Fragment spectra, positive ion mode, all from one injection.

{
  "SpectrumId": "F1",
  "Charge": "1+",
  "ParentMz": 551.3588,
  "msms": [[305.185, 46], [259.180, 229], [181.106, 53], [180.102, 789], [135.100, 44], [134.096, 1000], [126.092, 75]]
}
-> Small ions: 134.096 C9H12N+, 126.092 C7H12NO+. Formula: undetermined. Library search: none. Elutes at 288 s.

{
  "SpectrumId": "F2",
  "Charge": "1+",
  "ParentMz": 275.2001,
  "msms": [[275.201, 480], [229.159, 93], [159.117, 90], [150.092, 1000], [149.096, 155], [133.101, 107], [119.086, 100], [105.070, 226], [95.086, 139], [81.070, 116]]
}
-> Ion formula probably C18H27O2+. Elutes at 292 s.

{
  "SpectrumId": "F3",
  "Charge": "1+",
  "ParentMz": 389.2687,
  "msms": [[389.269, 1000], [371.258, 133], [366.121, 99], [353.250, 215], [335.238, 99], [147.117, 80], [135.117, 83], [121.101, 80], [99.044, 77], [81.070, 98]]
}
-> Ion C24H37O4+, likely [M+H]+ of C24H36O4; structure open. Estimated probability 0.70. Elutes at 310 s.
Possible structures for C24H36O4 [M+H]+ (probability): 3beta-Hydroxy-7-oxochol-5-en-24-oic Acid, CC(CCC(=O)O)C1CCC2C3C(=O)C=C4CC(O)CCC4(C)C3CCC12C, p=0.18; 3,6-Diketocholanic acid, CC(CCC(=O)O)C1CCC2C3CC(=O)C4CC(=O)CCC4(C)C3CCC12C, p=0.15; CC(CCC(=O)O)C1CCC2C3CCC4CC(=O)C(=O)CC4(C)C3CCC12C, p=0.04; something else, p=0.63
Peak assignments: m/z 81.070 C6H9+; m/z 99.044 C5H7O2+; m/z 121.101 C9H13+; m/z 135.117 C10H15+; m/z 147.117 C11H15+; m/z 335.238 C24H31O+ (loss of 3 H2O); m/z 353.250 C24H33O2+ (loss of 2 H2O); m/z 371.258 C24H35O3+ (loss of H2O); m/z 389.269 precursor

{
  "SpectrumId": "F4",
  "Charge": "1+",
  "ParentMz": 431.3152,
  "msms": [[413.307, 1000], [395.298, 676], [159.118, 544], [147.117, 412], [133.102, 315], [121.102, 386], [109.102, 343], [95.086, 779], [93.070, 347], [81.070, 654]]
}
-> Ion C27H43O4+, likely [M+H]+ of C27H42O4; structure open. Estimated probability 0.70. Elutes at 303 s.
Possible structures for C27H42O4 [M+H]+ (probability): 3beta-hydroxycholest-5-en-7-one-26-oate, CC(CCCC(C)C1CCC2C3C(=O)C=C4CC(O)CCC4(C)C3CCC12C)C(=O)O, p=0.18; CC1=C(CCC(C)CO)OC2CC3C4CCC5CC(O)CCC5(C)C4CC(=O)C3(C)C12, p=0.05; CC=C1C(=O)C2C(CCC3(C)C(C(C)CCC(=O)OC)CCC23)C2(C)CCC(O)CC12, p=0.05; CC1CCC(C(C)C2CCC3C4=CC(=O)C5CC(O)CCC5(C)C4CCC32C)OC1O, p=0.03; something else, p=0.69
Peak assignments: m/z 81.070 C6H9+; m/z 93.070 C7H9+; m/z 95.086 C7H11+; m/z 109.102 C8H13+; m/z 121.102 C9H13+; m/z 133.102 C10H13+; m/z 147.117 C11H15+; m/z 159.118 C12H15+; m/z 413.307 C27H41O3+ (loss of H2O)

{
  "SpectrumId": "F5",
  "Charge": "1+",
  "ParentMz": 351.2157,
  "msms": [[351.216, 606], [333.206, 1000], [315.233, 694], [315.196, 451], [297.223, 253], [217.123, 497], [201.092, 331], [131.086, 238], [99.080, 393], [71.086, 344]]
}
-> Ion C20H31O5+, likely [M+H]+ of C20H30O5; structure open. Estimated probability 0.76. Elutes at 287 s.
Possible structures for C20H30O5 [M+H]+ (probability): 15-dehydro-prostaglandin I2, CCCCCC(=O)C=CC1C(O)CC2OC(=CCCCC(=O)O)CC21, p=0.48; something else, p=0.52
Peak assignments: m/z 71.086 C5H11+; m/z 99.080 C6H11O+; m/z 131.086 C10H11+; m/z 217.123 C14H17O2+ (loss of C6H14O3); m/z 315.196 C20H27O3+ (loss of 2 H2O); m/z 333.206 C20H29O4+ (loss of H2O); m/z 351.216 precursor

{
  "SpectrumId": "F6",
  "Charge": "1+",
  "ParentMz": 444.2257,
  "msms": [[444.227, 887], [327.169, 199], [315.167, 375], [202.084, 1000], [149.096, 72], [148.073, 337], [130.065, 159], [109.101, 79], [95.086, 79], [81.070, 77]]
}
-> Ion formula probably C25H31N3NaO3+. A better scan would help confirm this. Estimated probability 0.87. Elutes at 293 s.
Peak assignments: m/z 81.070 C6H9+; m/z 95.086 C7H11+; m/z 109.101 C8H13+; m/z 130.065 C9H8N+; m/z 148.073 C7H11NNaO+; m/z 149.096 C10H13O+; m/z 202.084 C10H13NNaO2+; m/z 315.167 C16H24N2NaO3+ (loss of C9H7N); m/z 327.169 C17H24N2NaO3+ (loss of C8H7N); m/z 444.227 precursor

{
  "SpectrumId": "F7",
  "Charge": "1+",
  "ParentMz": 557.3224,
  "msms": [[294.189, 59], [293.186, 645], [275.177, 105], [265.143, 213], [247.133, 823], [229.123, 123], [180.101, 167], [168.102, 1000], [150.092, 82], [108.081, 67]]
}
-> Small ions: 150.092 C9H12NO+, 108.081 C7H10N+. Candidate ion formulas, none certain: C31H45N2O7+, score 0.43. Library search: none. Elutes at 288 s.

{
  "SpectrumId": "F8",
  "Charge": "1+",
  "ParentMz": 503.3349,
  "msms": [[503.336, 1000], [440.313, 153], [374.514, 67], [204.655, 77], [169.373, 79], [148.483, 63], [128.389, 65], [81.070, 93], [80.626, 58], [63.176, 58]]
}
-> Ion formula probably C28H48NaO6+. Another ion of the same compound would help confirm this. Elutes at 295 s.

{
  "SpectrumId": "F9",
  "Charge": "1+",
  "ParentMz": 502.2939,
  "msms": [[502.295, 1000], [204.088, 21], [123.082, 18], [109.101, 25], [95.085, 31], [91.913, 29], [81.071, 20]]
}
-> Ion formula probably C27H45NNaO4S+. Another ion of the same compound would help confirm this. Estimated probability 0.78. Elutes at 288 s.
Peak assignments: m/z 81.071 C6H9+; m/z 95.085 C7H11+; m/z 109.101 C8H13+; m/z 502.295 precursor

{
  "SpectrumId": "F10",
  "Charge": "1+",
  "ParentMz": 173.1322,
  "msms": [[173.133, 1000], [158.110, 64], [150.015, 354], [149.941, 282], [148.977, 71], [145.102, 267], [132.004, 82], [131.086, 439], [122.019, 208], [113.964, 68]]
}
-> Ion formula C13H17+; adduct and structure open. May be an in-source fragment. Elutes at 297 s.

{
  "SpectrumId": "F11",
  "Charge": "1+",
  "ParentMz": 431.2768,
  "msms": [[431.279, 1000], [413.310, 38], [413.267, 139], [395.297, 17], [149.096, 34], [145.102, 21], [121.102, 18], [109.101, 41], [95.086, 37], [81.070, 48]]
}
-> [M+Na]+ of C24H40O5; a weak lead is Muricholic acid, CC(CCC(=O)O)C1CCC2C3C(O)C(O)C4CC(O)CCC4(C)C3CCC12C or something close to it. Estimated probability 0.54. Elutes at 309 s.
Possible structures for C24H40O5 [M+Na]+ (probability): CCCCC1(C(O)C=CC2C(O)CC(=O)C2CCCCCCC(=O)OC)CCC1, p=0.13; Muricholic acid, CC(CCC(=O)O)C1CCC2C3C(O)C(O)C4CC(O)CCC4(C)C3CCC12C, p=0.11; CCCCCC(O)C=CC1C(CCCCCCC(=O)O)=C(C(=O)C(C)C)CC1O, p=0.10; CCCCCC(O)C=CC1C(CCCCCCC(=O)O)=C(C(=O)CCC)CC1O, p=0.07; 3beta,5alpha,6beta-Trihydroxycholan-24-oic Acid, CC(CCC(=O)O)C1CCC2C3CC(O)C4(O)CC(O)CCC4(C)C3CCC12C, p=0.07; something else, p=0.52
Peak assignments: m/z 81.070 C6H9+; m/z 95.086 C7H11+; m/z 109.101 C8H13+; m/z 121.102 C9H13+; m/z 145.102 C11H13+; m/z 149.096 C10H13O+; m/z 413.267 C24H38NaO4+ (loss of H2O); m/z 431.279 precursor

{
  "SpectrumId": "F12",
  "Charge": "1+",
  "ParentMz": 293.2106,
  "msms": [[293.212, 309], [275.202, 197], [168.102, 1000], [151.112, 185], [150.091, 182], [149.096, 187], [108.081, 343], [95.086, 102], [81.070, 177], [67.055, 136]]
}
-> Ion formula C18H29O3+; adduct and structure open. Much of the strong signal is not assigned to this ion. Elutes at 296 s.

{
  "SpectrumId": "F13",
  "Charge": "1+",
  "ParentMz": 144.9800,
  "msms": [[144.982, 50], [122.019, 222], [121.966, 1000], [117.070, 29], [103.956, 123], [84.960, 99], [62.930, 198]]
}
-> Likely inorganic or metal-containing ion. Estimated probability 0.80. Elutes at 301 s.

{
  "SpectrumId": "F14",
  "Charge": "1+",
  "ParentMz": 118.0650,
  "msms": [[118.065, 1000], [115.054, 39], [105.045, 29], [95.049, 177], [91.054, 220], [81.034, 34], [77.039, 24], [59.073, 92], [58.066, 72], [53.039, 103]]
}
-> Ion formula probably C8H8N+. Elutes at 308 s.

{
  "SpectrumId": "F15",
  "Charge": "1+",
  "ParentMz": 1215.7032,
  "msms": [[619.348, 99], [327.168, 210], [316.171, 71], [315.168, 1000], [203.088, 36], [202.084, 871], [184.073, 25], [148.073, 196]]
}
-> Ion formula probably C66H96N8NaO12+. Likely class: Tetrapyrroles and derivatives. Estimated probability 0.88. Elutes at 310 s.
Possible structures for C33H48N4O6 [2M+Na]+ (probability): Stercobilinogen, CCC1C(=O)NC(Cc2[nH]c(Cc3[nH]c(CC4NC(=O)C(C)C4CC)c(C)c3CCC(=O)O)c(CCC(=O)O)c2C)C1C, p=0.30; something else, p=0.70
Peak assignments: m/z 148.073 C7H11NNaO+

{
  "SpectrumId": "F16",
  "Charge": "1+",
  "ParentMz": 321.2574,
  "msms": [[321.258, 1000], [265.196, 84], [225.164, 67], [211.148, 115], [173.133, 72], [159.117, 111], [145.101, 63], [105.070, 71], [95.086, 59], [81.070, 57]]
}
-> Ion formula probably C24H33+. A better scan would help confirm this. Estimated probability 0.85. Elutes at 306 s.
Possible structures for C24H36O2 [M+H-2H2O]+ (probability): CC12CCC(O)CC1=CC(O)C1C2CCC2(C)C(C3=CCCC3)CCC12, p=0.26; CC#CC(C)(O)C1CCC2C3CC=C4CC(O)CCC4(C)C3CCC21C, p=0.05; CC12CCC(C3=CCCC3)CC1=CC(O)C1C2CCC2(C)C(O)CCC12, p=0.05; C=CCC1(O)CC2C3CC=C4CC(O)CCC4(C)C3CCC2(C)C1=CC, p=0.03; something else, p=0.61
Peak assignments: m/z 81.070 C6H9+; m/z 95.086 C7H11+; m/z 105.070 C8H9+; m/z 145.101 C11H13+ (loss of C13H20); m/z 159.117 C12H15+ (loss of C12H18); m/z 173.133 C13H17+ (loss of C11H16); m/z 211.148 C16H19+ (loss of C8H14); m/z 225.164 C17H21+ (loss of C7H12); m/z 265.196 C20H25+ (loss of C4H8); m/z 321.258 precursor

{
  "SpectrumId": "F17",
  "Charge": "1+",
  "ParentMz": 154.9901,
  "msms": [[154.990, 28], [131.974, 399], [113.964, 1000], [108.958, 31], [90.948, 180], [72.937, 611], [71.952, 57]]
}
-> Likely inorganic or metal-containing ion. Estimated probability 0.80. Elutes at 287 s.

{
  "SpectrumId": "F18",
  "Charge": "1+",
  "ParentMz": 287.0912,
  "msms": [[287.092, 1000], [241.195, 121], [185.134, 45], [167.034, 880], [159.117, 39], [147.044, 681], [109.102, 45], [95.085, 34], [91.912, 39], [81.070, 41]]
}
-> [M+H]+ of C16H14O5, probably Sakuranetin, COc1cc(O)c2c(c1)OC(c1ccc(O)cc1)CC2=O. Likely class: Flavonoids. Estimated probability 0.70. Elutes at 302 s.
Possible structures for C16H14O5 [M+H]+ (probability): Sakuranetin, COc1cc(O)c2c(c1)OC(c1ccc(O)cc1)CC2=O, p=0.70; something else, p=0.30
Peak assignments: m/z 81.070 C6H9+; m/z 147.044 C9H7O2+ (loss of C7H8O3); m/z 167.034 C8H7O4+ (loss of C8H8O); m/z 287.092 precursor

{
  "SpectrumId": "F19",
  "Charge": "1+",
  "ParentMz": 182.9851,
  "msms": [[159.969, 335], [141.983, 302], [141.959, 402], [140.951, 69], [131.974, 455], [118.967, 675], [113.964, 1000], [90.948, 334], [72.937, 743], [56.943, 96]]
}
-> Likely inorganic or metal-containing ion. Estimated probability 0.80. Elutes at 292 s.

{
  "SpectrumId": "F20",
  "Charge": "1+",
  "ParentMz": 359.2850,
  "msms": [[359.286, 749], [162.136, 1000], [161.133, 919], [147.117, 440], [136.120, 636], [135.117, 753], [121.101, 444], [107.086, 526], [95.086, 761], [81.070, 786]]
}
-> Small ions: 147.117 C11H15+, 135.117 C10H15+, 121.101 C9H13+, 107.086 C8H11+, 95.086 C7H11+, 81.070 C6H9+. Formula: undetermined. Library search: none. Elutes at 307 s.

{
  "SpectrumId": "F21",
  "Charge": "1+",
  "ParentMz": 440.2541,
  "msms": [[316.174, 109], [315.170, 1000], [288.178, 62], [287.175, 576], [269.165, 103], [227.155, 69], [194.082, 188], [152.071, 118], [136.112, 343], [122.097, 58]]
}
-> Candidate ion formulas, none certain: C25H34N3O4+, score 0.65. If right, neutral C25H33N3O4, [M+H]+. If C25H34N3O4+: peaks explained: 315.170 C18H23N2O3+, 287.175 C17H23N2O2+, 269.165 C17H21N2O+, 227.155 C15H19N2+, 194.082 C10H12NO3+, 152.071 C8H10NO2+, 136.112 C9H14N+, 122.097 C8H12N+. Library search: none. Elutes at 304 s.

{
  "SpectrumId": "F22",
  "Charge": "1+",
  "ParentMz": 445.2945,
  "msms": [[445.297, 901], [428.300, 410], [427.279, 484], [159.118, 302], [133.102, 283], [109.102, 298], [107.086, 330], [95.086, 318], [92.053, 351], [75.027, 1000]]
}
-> Ion formula probably C27H41O5+. Estimated probability 0.78. Elutes at 305 s.
Peak assignments: m/z 95.086 C7H11+; m/z 107.086 C8H11+; m/z 109.102 C8H13+; m/z 133.102 C10H13+; m/z 159.118 C12H15+; m/z 445.297 precursor

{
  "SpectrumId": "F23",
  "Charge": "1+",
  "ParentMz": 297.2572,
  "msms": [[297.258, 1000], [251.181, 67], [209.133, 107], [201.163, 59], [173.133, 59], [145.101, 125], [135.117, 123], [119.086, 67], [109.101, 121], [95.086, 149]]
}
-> Ion formula probably C22H33+. Estimated probability 0.59. Elutes at 309 s.
Peak assignments: m/z 95.086 C7H11+; m/z 109.101 C8H13+ (loss of C14H20); m/z 119.086 C9H11+ (loss of C13H22); m/z 135.117 C10H15+ (loss of C12H18); m/z 145.101 C11H13+ (loss of C11H20); m/z 173.133 C13H17+ (loss of C9H16); m/z 201.163 C15H21+ (loss of C7H12); m/z 297.258 precursor

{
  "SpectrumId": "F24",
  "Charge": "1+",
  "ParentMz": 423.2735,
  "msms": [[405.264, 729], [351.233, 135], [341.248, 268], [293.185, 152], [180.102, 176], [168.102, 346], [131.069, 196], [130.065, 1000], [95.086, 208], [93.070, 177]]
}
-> Ion C24H39O6+, likely [M+H]+ of C24H38O6; structure open. A better scan would help confirm this. Estimated probability 0.86. Elutes at 292 s.
Peak assignments: m/z 93.070 C7H9+; m/z 95.086 C7H11+; m/z 341.248 C23H33O2+ (loss of CH6O4); m/z 351.233 C24H31O2+ (loss of H8O4); m/z 405.264 C24H37O5+ (loss of H2O)

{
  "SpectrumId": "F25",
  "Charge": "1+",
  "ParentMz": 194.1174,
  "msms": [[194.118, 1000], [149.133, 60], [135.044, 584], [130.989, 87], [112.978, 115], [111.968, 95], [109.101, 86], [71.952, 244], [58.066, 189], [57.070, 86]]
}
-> Ion C11H16NO2+, likely [M]+ of C11H16NO2; structure open. Estimated probability 0.78. Elutes at 286 s.
Possible structures for C11H16NO2 [M]+ (probability): (4-carboxyphenyl)methyl-trimethylazanium, C[N+](C)(C)Cc1ccc(C(=O)O)cc1, p=0.48; (3-carboxyphenyl)methyl-trimethylazanium, C[N+](C)(C)Cc1cccc(C(=O)O)c1, p=0.03; something else, p=0.49
Peak assignments: m/z 57.070 C4H9+ (loss of C7H7NO2); m/z 58.066 C3H8N+ (loss of C8H8O2); m/z 109.101 C8H13+ (loss of C3H3NO2); m/z 135.044 C8H7O2+ (loss of C3H9N); m/z 194.118 precursor

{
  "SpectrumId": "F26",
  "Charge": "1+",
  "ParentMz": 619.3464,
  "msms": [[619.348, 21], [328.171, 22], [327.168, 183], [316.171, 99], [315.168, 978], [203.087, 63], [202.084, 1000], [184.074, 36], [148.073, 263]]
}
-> [M+Na]+ of C33H48N4O6, probably Stercobilinogen, CCC1C(=O)NC(Cc2[nH]c(Cc3[nH]c(CC4NC(=O)C(C)C4CC)c(C)c3CCC(=O)O)c(CCC(=O)O)c2C)C1C. Estimated probability 0.77. Elutes at 308 s.
Possible structures for C33H48N4O6 [M+Na]+ (probability): Stercobilinogen, CCC1C(=O)NC(Cc2[nH]c(Cc3[nH]c(CC4NC(=O)C(C)C4CC)c(C)c3CCC(=O)O)c(CCC(=O)O)c2C)C1C, p=0.77; something else, p=0.23
Peak assignments: m/z 148.073 C7H11NNaO+; m/z 202.084 C10H13NNaO2+; m/z 619.348 precursor

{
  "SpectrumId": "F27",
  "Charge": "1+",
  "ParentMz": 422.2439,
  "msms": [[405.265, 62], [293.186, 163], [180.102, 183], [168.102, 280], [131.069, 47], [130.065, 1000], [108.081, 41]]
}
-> Ion C25H32N3O3+, likely [M+H]+ of C25H31N3O3; structure open. Estimated probability 0.90. Elutes at 294 s.
Peak assignments: m/z 108.081 C7H10N+; m/z 130.065 C9H8N+; m/z 168.102 C9H14NO2+; m/z 180.102 C10H14NO2+; m/z 293.186 C16H25N2O3+ (loss of C9H7N)

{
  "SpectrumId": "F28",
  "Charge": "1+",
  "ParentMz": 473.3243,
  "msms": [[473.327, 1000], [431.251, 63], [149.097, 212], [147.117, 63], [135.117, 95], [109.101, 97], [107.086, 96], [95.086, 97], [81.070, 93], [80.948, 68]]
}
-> Ion formula probably C29H45O5+. A better scan would help confirm this. Estimated probability 0.88. Elutes at 312 s.
Peak assignments: m/z 81.070 C6H9+; m/z 95.086 C7H11+; m/z 107.086 C8H11+; m/z 109.101 C8H13+; m/z 135.117 C10H15+; m/z 147.117 C11H15+; m/z 149.097 C10H13O+; m/z 473.327 precursor

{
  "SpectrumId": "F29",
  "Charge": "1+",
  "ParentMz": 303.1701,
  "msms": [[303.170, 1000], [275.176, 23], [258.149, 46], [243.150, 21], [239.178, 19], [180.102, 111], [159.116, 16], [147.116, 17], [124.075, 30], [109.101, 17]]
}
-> Ion formula probably C17H23N2O3+. Estimated probability 0.74. Elutes at 284 s.
Peak assignments: m/z 109.101 C8H13+ (loss of C9H10N2O3); m/z 124.075 C7H10NO+ (loss of C10H13NO2); m/z 147.116 C11H15+ (loss of C6H8N2O3); m/z 159.116 C12H15+ (loss of C5H8N2O3); m/z 180.102 C10H14NO2+ (loss of C7H9NO); m/z 243.150 C15H19N2O+ (loss of C2H4O2); m/z 258.149 C16H20NO2+ (loss of CH3NO); m/z 275.176 C16H23N2O2+ (loss of CO); m/z 303.170 precursor

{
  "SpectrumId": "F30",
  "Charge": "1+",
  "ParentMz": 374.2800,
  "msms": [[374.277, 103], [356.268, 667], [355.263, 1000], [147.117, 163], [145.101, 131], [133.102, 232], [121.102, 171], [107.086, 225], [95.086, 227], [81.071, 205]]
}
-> Small ions: 147.117 C11H15+, 145.101 C11H13+, 133.102 C10H13+, 121.102 C9H13+, 107.086 C8H11+, 95.086 C7H11+, 81.071 C6H9+. Formula: undetermined. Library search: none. Elutes at 293 s.

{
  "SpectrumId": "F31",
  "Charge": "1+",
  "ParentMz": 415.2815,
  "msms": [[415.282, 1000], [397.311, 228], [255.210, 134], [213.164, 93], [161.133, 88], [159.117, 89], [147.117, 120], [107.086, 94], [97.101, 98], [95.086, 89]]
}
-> Ion formula C24H40NaO4+; adduct and structure open. Estimated probability 1.00. Elutes at 306 s.
Peak assignments: m/z 95.086 C7H11+; m/z 97.101 C7H13+; m/z 107.086 C8H11+; m/z 147.117 C11H15+; m/z 159.117 C12H15+; m/z 161.133 C12H17+; m/z 213.164 C16H21+; m/z 255.210 C19H27+ (loss of C5H13NaO4); m/z 415.282 precursor

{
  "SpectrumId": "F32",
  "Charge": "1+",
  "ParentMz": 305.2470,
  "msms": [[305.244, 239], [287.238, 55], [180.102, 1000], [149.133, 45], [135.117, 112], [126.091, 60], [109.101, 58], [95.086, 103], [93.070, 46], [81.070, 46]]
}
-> Ion formula C20H33O2+; adduct and structure open. Much of the strong signal is not assigned to this ion. Elutes at 304 s.

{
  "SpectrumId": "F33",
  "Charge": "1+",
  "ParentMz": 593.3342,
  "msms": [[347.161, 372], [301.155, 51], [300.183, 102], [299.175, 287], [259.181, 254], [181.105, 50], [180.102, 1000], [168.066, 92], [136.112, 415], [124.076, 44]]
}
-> [M+H]+ of C33H44N4O6; best candidate, uncertain: Urobilinogen, CCC1=C(C)C(Cc2[nH]c(Cc3[nH]c(CC4NC(=O)C(C)=C4CC)c(C)c3CCC(=O)O)c(CCC(=O)O)c2C)NC1=O. Likely class: Tetrapyrroles and derivatives. Estimated probability 0.61. Elutes at 301 s.
Possible structures for C33H44N4O6 [M+H]+ (probability): Urobilinogen, CCC1=C(C)C(Cc2[nH]c(Cc3[nH]c(CC4NC(=O)C(C)=C4CC)c(C)c3CCC(=O)O)c(CCC(=O)O)c2C)NC1=O, p=0.61; CCC1=C(C)C(Cc2[nH]c(Cc3[nH]c(CC4NC(=O)C(CC)=C4C)c(C)c3CCC(=O)O)c(CCC(=O)O)c2C)NC1=O, p=0.08; something else, p=0.31
Peak assignments: m/z 124.076 C7H10NO+; m/z 136.112 C9H14N+; m/z 168.066 C8H10NO3+; m/z 180.102 C10H14NO2+; m/z 259.181 C16H23N2O+; m/z 299.175 C18H23N2O2+; m/z 300.183 C18H24N2O2+•; m/z 301.155 C17H21N2O3+; m/z 347.161 C18H23N2O5+

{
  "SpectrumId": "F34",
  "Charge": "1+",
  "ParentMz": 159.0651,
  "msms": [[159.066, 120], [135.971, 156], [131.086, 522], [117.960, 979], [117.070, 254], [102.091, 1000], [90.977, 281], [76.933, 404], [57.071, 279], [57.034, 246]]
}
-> Ion formula probably C7H11O4+. This spectrum alone may not be enough to confirm it. Elutes at 289 s.

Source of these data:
Organism: Rattus norvegicus
Acquired on: Q Exactive
Preparation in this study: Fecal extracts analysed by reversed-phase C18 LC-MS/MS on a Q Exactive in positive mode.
Material: feces
Treatment: control diet
Setting: normal light-dark cycle
Project: ONR Primary - Rat - fecal
